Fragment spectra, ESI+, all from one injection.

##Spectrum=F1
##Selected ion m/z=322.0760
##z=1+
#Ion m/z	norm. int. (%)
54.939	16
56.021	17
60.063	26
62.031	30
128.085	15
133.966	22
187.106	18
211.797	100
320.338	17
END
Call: Tentative composition C11H16NO10+. Another ion of the same compound would help confirm this. Some main peaks are unassigned, so the spectrum may be mixed. RT = 15.8 min

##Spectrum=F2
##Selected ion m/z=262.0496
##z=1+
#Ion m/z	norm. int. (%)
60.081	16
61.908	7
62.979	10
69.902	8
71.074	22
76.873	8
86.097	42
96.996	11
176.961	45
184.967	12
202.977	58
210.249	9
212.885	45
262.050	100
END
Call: Mass differences fit C3H9N to 202.977. RT = 13.7 min

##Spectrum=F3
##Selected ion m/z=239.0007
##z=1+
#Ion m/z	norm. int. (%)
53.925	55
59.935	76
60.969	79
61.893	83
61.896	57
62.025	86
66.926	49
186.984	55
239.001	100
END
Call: Reads as inorganic or metal-containing ion. RT = 29.9 min

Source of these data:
Mass spectrometer: Thermo Q Exactive Orbitrap
Run type: blank
Title: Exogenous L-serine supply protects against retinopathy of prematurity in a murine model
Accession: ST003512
